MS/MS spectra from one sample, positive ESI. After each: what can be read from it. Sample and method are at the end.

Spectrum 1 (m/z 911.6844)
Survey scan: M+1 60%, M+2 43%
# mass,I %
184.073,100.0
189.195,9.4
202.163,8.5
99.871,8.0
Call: Probably PS O-45:5, C51H92NO9P, as [M+NH4]+. Estimated probability 0.71. Retention time: 10.3 min. CE 30.
Annotated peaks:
- 189.195 = C10H25N2O+
- 184.073 = C5H15NO4P+

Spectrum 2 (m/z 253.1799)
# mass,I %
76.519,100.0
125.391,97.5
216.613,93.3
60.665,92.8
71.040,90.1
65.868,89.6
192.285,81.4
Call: Tentative composition C15H25O3+. A better scan would help confirm this. Some main peaks are unassigned, so the spectrum may be mixed. The spectrum may be mixed. Retention time: 10.3 min. CE 30.

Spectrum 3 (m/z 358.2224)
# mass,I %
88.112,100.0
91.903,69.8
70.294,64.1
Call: Tentative composition C18H32NO6+. Another ion of the same compound would help confirm this. Some main peaks are unassigned, so the spectrum may be mixed. The spectrum may be mixed. Retention time: 10.3 min. CE 30.

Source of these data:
Organism or sample type: Caenorhabditis elegans
Acquired on: Thermo Orbitrap ID-X Tribrid
Sample: material: whole worms (day 1 adults); method: positive mode lipidomics, C18; genotype: osm-8(dr170) ptr-23(dr180) double mutant; time: day 1 adult; medium: NGM plates with OP50, 51 mM NaCl; chromatography: Reversed phase; Thermo Accucore Vanquish C18+ UHPLC (100 x 2.1mm, 1.5um)
Project: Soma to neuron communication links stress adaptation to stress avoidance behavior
